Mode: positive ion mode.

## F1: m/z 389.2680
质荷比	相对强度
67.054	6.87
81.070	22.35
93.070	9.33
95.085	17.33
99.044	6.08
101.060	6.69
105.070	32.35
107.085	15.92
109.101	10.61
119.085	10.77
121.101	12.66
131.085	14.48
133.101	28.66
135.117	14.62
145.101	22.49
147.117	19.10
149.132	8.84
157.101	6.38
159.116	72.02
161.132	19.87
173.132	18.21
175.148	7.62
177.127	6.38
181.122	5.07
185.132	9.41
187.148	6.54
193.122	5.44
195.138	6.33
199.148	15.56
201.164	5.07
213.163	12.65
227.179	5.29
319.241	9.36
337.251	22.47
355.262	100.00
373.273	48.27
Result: The ion is C24H37O4+. Likely class: Steroids and steroid derivatives. Observed at 248 s.
Peaks:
- m/z 67.054 C5H7+
- m/z 81.070 C6H9+
- m/z 93.070 C7H9+
- m/z 95.085 C7H11+
- m/z 99.044 C5H7O2+
- m/z 101.060 C5H9O2+
- m/z 105.070 C8H9+
- m/z 107.085 C8H11+
- m/z 109.101 C8H13+
- m/z 119.085 C9H11+
- m/z 121.101 C9H13+
- m/z 131.085 C10H11+
- m/z 133.101 C10H13+
- m/z 135.117 C10H15+
- m/z 145.101 C11H13+
- m/z 147.117 C11H15+
- m/z 149.132 C11H17+
- m/z 157.101 C12H13+
- m/z 159.116 C12H15+
- m/z 161.132 C12H17+
- m/z 173.132 C13H17+
- m/z 175.148 C13H19+
- m/z 177.127 C12H17O+
- m/z 181.122 C11H17O2+
- m/z 185.132 C14H17+
- m/z 187.148 C14H19+
- m/z 193.122 C12H17O2+
- m/z 195.138 C12H19O2+
- m/z 199.148 C15H19+
- m/z 201.164 C15H21+
- m/z 213.163 C16H21+
- m/z 227.179 C17H23+

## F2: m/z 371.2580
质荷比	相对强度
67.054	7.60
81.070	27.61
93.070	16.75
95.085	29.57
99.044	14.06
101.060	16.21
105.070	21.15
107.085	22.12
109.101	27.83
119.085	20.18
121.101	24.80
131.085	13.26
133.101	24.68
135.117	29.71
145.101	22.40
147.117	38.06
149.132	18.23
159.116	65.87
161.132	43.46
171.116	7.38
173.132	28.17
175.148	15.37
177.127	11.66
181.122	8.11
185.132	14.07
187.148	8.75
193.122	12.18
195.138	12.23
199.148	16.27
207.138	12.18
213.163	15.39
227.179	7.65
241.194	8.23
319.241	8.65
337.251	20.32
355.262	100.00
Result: The ion is C24H35O3+. Likely class: Steroids and steroid derivatives. Observed at 244 s.
Peaks:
- m/z 67.054 C5H7+
- m/z 81.070 C6H9+
- m/z 93.070 C7H9+
- m/z 95.085 C7H11+
- m/z 99.044 C5H7O2+
- m/z 101.060 C5H9O2+
- m/z 105.070 C8H9+
- m/z 107.085 C8H11+
- m/z 109.101 C8H13+
- m/z 119.085 C9H11+
- m/z 121.101 C9H13+
- m/z 131.085 C10H11+
- m/z 133.101 C10H13+
- m/z 135.117 C10H15+
- m/z 145.101 C11H13+
- m/z 147.117 C11H15+
- m/z 149.132 C11H17+
- m/z 159.116 C12H15+
- m/z 161.132 C12H17+
- m/z 171.116 C13H15+
- m/z 173.132 C13H17+
- m/z 175.148 C13H19+
- m/z 177.127 C12H17O+
- m/z 181.122 C11H17O2+
- m/z 185.132 C14H17+
- m/z 187.148 C14H19+
- m/z 193.122 C12H17O2+
- m/z 195.138 C12H19O2+
- m/z 199.148 C15H19+
- m/z 207.138 C13H19O2+
- m/z 213.163 C16H21+
- m/z 227.179 C17H23+
- m/z 241.194 C18H25+

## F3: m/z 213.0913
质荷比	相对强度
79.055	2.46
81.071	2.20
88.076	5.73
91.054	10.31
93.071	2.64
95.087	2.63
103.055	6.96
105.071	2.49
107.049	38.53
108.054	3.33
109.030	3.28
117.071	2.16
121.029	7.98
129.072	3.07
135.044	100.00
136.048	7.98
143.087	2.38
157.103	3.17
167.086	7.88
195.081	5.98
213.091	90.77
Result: [M+H]+ of C14H12O2; best candidate, uncertain: Pinosylvin, Oc1cc(O)cc(C=Cc2ccccc2)c1. Likely class: Stilbenes. Observed at 251 s.
Peaks:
- m/z 91.054 C7H7+
- m/z 103.055 C8H7+
- m/z 107.049 C7H7O+
- m/z 121.029 C7H5O2+ loss of C7H8
- m/z 135.044 C8H7O2+ loss of C6H6
- m/z 167.086 C13H11+ loss of CH2O2
- m/z 195.081 C14H11O+ loss of H2O
- m/z 213.091 C14H13O2+ precursor
Ranked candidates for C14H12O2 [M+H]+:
- Pinosylvin, Oc1cc(O)cc(C=Cc2ccccc2)c1 62%
- 2-phenyl-2,3-dihydro-1-benzofuran-4-ol, Oc1cccc2c1CC(c1ccccc1)O2 4%
- other 34%

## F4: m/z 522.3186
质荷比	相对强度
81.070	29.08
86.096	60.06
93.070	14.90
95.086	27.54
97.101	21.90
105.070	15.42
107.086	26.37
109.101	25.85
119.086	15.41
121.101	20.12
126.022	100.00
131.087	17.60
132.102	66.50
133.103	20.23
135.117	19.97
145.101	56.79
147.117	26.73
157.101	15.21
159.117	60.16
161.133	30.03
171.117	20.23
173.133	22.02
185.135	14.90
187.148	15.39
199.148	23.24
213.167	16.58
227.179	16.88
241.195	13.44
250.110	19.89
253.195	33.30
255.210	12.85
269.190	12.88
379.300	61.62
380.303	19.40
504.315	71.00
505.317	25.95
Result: By mass alone: 173.133 C13H17+, 171.117 C13H15+, 161.133 C12H17+, 159.117 C12H15+, 157.101 C12H13+, 147.117 C11H15+, 145.101 C11H13+, 135.117 C10H15+, 121.101 C9H13+, 119.086 C9H11+, 109.101 C8H13+, 107.086 C8H11+, 105.070 C8H9+, 97.101 C7H13+, 95.086 C7H11+, 93.070 C7H9+, 86.096 C5H12N+, 81.070 C6H9+. Observed at 253 s.

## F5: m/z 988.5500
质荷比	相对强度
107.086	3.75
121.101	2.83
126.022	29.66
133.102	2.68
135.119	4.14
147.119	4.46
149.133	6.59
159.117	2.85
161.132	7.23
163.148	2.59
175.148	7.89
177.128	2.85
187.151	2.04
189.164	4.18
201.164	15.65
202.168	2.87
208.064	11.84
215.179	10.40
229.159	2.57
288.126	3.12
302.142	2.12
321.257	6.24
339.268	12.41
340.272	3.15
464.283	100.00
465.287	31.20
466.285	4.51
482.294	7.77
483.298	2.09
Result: By mass alone: 161.132 C12H17+, 149.133 C11H17+. Observed at 252 s.

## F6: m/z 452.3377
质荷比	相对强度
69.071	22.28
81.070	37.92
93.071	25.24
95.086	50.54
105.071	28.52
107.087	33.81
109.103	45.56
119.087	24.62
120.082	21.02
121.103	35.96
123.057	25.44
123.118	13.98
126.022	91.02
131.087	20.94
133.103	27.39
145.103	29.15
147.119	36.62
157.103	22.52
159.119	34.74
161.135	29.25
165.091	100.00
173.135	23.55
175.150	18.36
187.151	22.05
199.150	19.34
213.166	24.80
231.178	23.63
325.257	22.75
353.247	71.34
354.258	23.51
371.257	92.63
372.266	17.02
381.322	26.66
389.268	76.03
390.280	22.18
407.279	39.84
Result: Best ion formula, uncertain: C26H46NO5+. Observed at 244 s.
Peaks:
- m/z 69.071 C5H9+
- m/z 81.070 C6H9+
- m/z 93.071 C7H9+
- m/z 95.086 C7H11+
- m/z 105.071 C8H9+
- m/z 107.087 C8H11+
- m/z 109.103 C8H13+
- m/z 123.118 C9H15+
- m/z 165.091 C10H13O2+
- m/z 353.247 C24H33O2+ loss of C2H13NO3
- m/z 371.257 C24H35O3+ loss of C2H11NO2
- m/z 389.268 C24H37O4+ loss of C2H9NO
- m/z 407.279 C24H39O5+ loss of C2H7N

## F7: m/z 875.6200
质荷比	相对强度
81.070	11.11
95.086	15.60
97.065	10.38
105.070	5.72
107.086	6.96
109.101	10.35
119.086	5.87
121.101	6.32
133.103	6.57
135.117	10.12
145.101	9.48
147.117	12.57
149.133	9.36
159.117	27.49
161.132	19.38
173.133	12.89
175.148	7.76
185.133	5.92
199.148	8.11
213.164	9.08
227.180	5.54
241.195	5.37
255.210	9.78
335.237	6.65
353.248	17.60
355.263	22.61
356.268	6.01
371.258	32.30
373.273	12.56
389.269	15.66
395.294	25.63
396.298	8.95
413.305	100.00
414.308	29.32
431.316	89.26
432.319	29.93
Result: By mass alone: 173.133 C13H17+, 161.132 C12H17+, 159.117 C12H15+, 149.133 C11H17+, 147.117 C11H15+, 145.101 C11H13+, 135.117 C10H15+, 121.101 C9H13+, 119.086 C9H11+, 109.101 C8H13+, 107.086 C8H11+, 105.070 C8H9+, 95.086 C7H11+, 81.070 C6H9+. Observed at 245 s.

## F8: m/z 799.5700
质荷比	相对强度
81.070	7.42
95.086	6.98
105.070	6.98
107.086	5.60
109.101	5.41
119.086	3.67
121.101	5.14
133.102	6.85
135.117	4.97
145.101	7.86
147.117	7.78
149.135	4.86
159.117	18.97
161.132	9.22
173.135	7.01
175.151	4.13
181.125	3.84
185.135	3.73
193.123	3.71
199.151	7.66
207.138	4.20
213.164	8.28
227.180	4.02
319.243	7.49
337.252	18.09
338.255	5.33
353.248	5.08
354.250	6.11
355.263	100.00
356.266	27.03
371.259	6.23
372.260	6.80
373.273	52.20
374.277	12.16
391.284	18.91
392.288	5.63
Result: Best ion formula, uncertain: C48H79O9+. This ion alone may not settle the call. Observed at 251 s.
Peaks:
- m/z 81.070 C6H9+
- m/z 95.086 C7H11+
- m/z 105.070 C8H9+
- m/z 107.086 C8H11+
- m/z 109.101 C8H13+
- m/z 121.101 C9H13+
- m/z 133.102 C10H13+
- m/z 135.117 C10H15+
- m/z 145.101 C11H13+
- m/z 147.117 C11H15+
- m/z 159.117 C12H15+
- m/z 161.132 C12H17+
- m/z 207.138 C13H19O2+
- m/z 213.164 C16H21+
- m/z 227.180 C17H23+
- m/z 319.243 C24H31+
- m/z 337.252 C24H33O+
- m/z 353.248 C24H33O2+
- m/z 355.263 C24H35O2+
- m/z 371.259 C24H35O3+
- m/z 373.273 C24H37O3+
- m/z 391.284 C24H39O4+

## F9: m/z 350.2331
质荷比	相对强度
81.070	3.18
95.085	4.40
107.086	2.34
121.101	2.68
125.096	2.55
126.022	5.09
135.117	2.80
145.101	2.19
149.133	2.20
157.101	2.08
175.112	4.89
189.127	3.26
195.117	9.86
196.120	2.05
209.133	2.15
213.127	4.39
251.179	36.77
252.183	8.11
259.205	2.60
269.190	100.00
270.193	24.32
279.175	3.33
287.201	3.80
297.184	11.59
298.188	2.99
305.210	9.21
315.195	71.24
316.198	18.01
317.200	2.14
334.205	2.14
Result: [M+NH4]+ of C20H28O4; a weak lead is CC(C)(O)c1ccc2c(c1)C(O)CC1C(C)(C(=O)O)CCCC21C or something close to it. Observed at 243 s.
Peaks:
- m/z 95.085 C7H11+
- m/z 175.112 C12H15O+
- m/z 251.179 C19H23+ loss of CH9NO4
- m/z 269.190 C19H25O+ loss of CH7NO3
- m/z 297.184 C20H25O2+ loss of 2 H2O + NH3
- m/z 305.210 C19H29O3+ loss of CH3NO
- m/z 315.195 C20H27O3+ loss of H2O + NH3
Ranked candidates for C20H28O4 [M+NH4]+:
- CC(C)(O)c1ccc2c(c1)C(O)CC1C(C)(C(=O)O)CCCC21C 28%
- CC(CO)c1ccc2c(c1)C(O)CC1C(C)(C(=O)O)CCCC21C 12%
- 1beta,7beta-Dihydroxydehydroabietic acid, CC(C)c1ccc2c(c1)C(O)CC1C(C)(C(=O)O)CCC(O)C21C 5%
- CC(C)(O)c1ccc2c(c1)CCC1C(C)(C(=O)O)CCC(O)C21C 3%
- CC(O)(CO)c1ccc2c(c1)CCC1C(C)(C(=O)O)CCCC21C 3%
- other 49%

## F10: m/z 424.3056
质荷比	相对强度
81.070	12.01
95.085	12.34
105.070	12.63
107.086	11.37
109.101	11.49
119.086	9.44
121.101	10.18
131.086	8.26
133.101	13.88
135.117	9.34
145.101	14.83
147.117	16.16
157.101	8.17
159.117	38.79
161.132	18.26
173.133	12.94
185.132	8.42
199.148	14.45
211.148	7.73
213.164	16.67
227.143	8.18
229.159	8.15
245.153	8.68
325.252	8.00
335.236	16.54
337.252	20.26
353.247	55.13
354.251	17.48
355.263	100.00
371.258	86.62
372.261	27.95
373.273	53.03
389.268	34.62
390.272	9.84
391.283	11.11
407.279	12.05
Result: The ion is C24H42NO5+. Likely class: Steroids and steroid derivatives. Observed at 245 s.
Peaks:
- m/z 81.070 C6H9+
- m/z 95.085 C7H11+
- m/z 105.070 C8H9+
- m/z 107.086 C8H11+
- m/z 109.101 C8H13+
- m/z 119.086 C9H11+
- m/z 121.101 C9H13+
- m/z 131.086 C10H11+
- m/z 133.101 C10H13+
- m/z 135.117 C10H15+
- m/z 145.101 C11H13+
- m/z 147.117 C11H15+
- m/z 157.101 C12H13+
- m/z 159.117 C12H15+
- m/z 161.132 C12H17+
- m/z 173.133 C13H17+
- m/z 185.132 C14H17+
- m/z 199.148 C15H19+
- m/z 211.148 C16H19+
- m/z 213.164 C16H21+
- m/z 227.143 C16H19O+
- m/z 229.159 C16H21O+
- m/z 325.252 C23H33O+ loss of CH9NO4
- m/z 335.236 C24H31O+ loss of H11NO4
- m/z 353.247 C24H33O2+ loss of H9NO3
- m/z 371.258 C24H35O3+ loss of 2 H2O + NH3
- m/z 389.268 C24H37O4+ loss of H2O + NH3
- m/z 407.279 C24H39O5+ loss of NH3

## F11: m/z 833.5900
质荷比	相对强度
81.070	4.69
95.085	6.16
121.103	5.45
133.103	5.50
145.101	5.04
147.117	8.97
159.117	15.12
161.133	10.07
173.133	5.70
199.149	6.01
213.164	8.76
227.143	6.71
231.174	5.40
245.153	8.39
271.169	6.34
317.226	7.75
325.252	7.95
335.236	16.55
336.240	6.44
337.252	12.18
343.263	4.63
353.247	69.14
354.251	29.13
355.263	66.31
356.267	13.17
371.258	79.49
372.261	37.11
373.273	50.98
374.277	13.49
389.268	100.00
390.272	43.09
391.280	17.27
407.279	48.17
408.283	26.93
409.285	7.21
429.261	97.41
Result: By mass alone: 173.133 C13H17+, 161.133 C12H17+, 159.117 C12H15+, 147.117 C11H15+, 145.101 C11H13+, 95.085 C7H11+. Observed at 245 s.

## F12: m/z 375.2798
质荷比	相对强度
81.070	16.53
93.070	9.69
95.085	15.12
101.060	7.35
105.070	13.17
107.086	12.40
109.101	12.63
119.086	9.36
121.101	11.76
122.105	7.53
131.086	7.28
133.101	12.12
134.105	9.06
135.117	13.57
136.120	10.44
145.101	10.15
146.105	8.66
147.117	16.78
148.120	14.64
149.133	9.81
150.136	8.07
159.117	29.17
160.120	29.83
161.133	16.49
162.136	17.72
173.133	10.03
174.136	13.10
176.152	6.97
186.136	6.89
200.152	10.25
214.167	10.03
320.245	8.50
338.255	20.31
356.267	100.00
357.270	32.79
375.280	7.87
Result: By mass alone: 173.133 C13H17+, 161.133 C12H17+, 159.117 C12H15+, 149.133 C11H17+, 147.117 C11H15+, 145.101 C11H13+, 135.117 C10H15+, 133.101 C10H13+, 131.086 C10H11+, 121.101 C9H13+, 119.086 C9H11+, 109.101 C8H13+, 107.086 C8H11+, 105.070 C8H9+, 95.085 C7H11+, 93.070 C7H9+, 81.070 C6H9+. Observed at 249 s.

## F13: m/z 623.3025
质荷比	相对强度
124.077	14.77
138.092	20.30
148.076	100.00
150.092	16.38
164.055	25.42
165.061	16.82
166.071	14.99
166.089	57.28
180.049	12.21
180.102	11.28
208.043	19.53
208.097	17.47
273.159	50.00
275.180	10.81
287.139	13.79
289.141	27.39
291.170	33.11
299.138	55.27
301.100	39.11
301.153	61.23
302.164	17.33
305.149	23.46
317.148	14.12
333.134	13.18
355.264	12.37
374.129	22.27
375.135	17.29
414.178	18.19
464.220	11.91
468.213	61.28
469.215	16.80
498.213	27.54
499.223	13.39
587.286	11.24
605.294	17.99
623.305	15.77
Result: Best ion formula, uncertain: C33H43N4O8+. Observed at 243 s.
Peaks:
- m/z 138.092 C8H12NO+
- m/z 148.076 C9H10NO+
- m/z 150.092 C9H12NO+
- m/z 164.055 C5H10NO5+
- m/z 166.071 C5H12NO5+
- m/z 180.102 C10H14NO2+
- m/z 208.097 C11H14NO3+
- m/z 273.159 C16H21N2O2+
- m/z 275.180 C21H23+
- m/z 287.139 C16H19N2O3+
- m/z 291.170 C16H23N2O3+
- m/z 299.138 C17H19N2O3+
- m/z 301.100 C24H13+
- m/z 302.164 C20H20N3+
- m/z 305.149 C16H21N2O4+
- m/z 317.148 C17H21N2O4+
- m/z 355.264 C24H35O2+
- m/z 375.135 C22H19N2O4+
- m/z 468.213 C25H30N3O6+
- m/z 498.213 C27H32NO8+
- m/z 587.286 C33H39N4O6+ loss of 2 H2O
- m/z 605.294 C33H41N4O7+ loss of H2O
- m/z 623.305 C33H43N4O8+ precursor

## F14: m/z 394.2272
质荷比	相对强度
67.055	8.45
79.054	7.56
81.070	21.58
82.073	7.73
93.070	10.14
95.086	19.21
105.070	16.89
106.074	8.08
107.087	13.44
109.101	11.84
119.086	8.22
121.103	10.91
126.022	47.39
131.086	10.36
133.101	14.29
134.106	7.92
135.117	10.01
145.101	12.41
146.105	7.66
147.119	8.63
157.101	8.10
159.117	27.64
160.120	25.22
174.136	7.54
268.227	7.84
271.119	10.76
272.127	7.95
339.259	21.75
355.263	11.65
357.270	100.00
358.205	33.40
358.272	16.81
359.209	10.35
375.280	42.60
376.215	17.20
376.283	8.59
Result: Likely formula C18H35NO6S ([M+H]+, ion C18H36NO6S+). A better scan would help confirm this. Observed at 253 s.
Peaks:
- m/z 67.055 C5H7+
- m/z 79.054 C6H7+
- m/z 81.070 C6H9+
- m/z 93.070 C7H9+
- m/z 95.086 C7H11+
- m/z 105.070 C8H9+
- m/z 107.087 C8H11+
- m/z 109.101 C8H13+
- m/z 119.086 C9H11+
- m/z 126.022 C2H8NO3S+
- m/z 131.086 C10H11+
- m/z 133.101 C10H13+
- m/z 135.117 C10H15+
- m/z 145.101 C11H13+
- m/z 157.101 C12H13+
- m/z 159.117 C12H15+
- m/z 268.227 C16H30NO2+
- m/z 271.119 C10H23O6S+
- m/z 358.205 C18H32NO4S+ loss of 2 H2O
- m/z 376.215 C18H34NO5S+ loss of H2O
Ranked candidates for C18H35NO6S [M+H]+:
- O=C(O)CCCCCCCCCCCCCCC(=O)NCCS(=O)(=O)O (in silico) 15%
- other 85%

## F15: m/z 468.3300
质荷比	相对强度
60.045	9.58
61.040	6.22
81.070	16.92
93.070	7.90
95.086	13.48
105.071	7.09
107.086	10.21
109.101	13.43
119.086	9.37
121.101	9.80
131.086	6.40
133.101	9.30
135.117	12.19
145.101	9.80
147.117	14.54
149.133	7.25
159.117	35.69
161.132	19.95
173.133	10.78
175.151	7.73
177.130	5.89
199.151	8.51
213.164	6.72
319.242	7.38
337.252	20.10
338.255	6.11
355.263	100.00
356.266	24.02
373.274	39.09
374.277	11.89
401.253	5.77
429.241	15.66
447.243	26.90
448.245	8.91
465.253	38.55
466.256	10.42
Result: Likely formula C26H42O6 ([M+NH4]+, ion C26H46NO6+). Likely class: Steroids and steroid derivatives. Observed at 243 s.
Peaks:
- m/z 81.070 C6H9+
- m/z 93.070 C7H9+
- m/z 95.086 C7H11+
- m/z 105.071 C8H9+
- m/z 107.086 C8H11+
- m/z 109.101 C8H13+
- m/z 119.086 C9H11+
- m/z 121.101 C9H13+
- m/z 131.086 C10H11+
- m/z 133.101 C10H13+
- m/z 135.117 C10H15+
- m/z 145.101 C11H13+
- m/z 147.117 C11H15+
- m/z 149.133 C11H17+
- m/z 159.117 C12H15+
- m/z 161.132 C12H17+
- m/z 173.133 C13H17+
- m/z 213.164 C16H21+
- m/z 319.242 C24H31+
- m/z 337.252 C24H33O+
- m/z 355.263 C24H35O2+
- m/z 373.274 C24H37O3+ loss of C2H9NO3

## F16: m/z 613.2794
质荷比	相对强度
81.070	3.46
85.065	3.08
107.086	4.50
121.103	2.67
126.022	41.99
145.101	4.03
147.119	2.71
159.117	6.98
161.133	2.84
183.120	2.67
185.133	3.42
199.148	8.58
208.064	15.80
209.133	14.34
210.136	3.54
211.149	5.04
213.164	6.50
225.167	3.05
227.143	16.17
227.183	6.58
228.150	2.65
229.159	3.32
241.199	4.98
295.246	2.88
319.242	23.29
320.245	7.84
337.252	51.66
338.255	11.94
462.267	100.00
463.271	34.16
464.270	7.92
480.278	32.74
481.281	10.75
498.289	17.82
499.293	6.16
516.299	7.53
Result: [M+NH4]+ of C26H45NO10S2; a weak lead is 3-Sulfocholyltaurine, CC(CCC(=O)NCCS(=O)(=O)O)C1CCC2C3C(O)CC4CC(OS(=O)(=O)O)CCC4(C)C3CC(O)C12C or something close to it. Likely class: Steroids and steroid derivatives. Observed at 252 s.
Peaks:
- m/z 107.086 C8H11+
- m/z 126.022 C2H8NO3S+
- m/z 145.101 C11H13+
- m/z 159.117 C12H15+
- m/z 199.148 C15H19+
- m/z 208.064 C7H14NO4S+
- m/z 211.149 C16H19+
- m/z 213.164 C16H21+
- m/z 227.143 C16H19O+
- m/z 227.183 C14H27S+
- m/z 241.199 C15H29S+
- m/z 498.289 C23H48NO6S2+
- m/z 516.299 C26H46NO7S+ loss of H3NO3S
Ranked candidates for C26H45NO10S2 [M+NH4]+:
- 3-Sulfocholyltaurine, CC(CCC(=O)NCCS(=O)(=O)O)C1CCC2C3C(O)CC4CC(OS(=O)(=O)O)CCC4(C)C3CC(O)C12C 28%
- CC(CCC(=O)NCCS(=O)(=O)O)C1CCC2C3C(OS(=O)(=O)O)CC4CC(O)CCC4(C)C3CC(O)C12C 14%
- CC(CCC(=O)NCCS(=O)(=O)O)C1CCC2C3C(O)CC4CC(O)CCC4(C)C3CC(OS(=O)(=O)O)C12C (in silico) 3%
- other 55%

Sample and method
Organism or sample type: Mus musculus
Mass spectrometer: Q Exactive
Medium: high-fat diet
Time: age 11.5 weeks
Treatment: intermittent hypoxia and hypercapnia
Material: feces
Method: RPLC positive mode Q Exactive
Health: obstructive sleep apnea model
Genotype: Ldlr knockout
Dataset: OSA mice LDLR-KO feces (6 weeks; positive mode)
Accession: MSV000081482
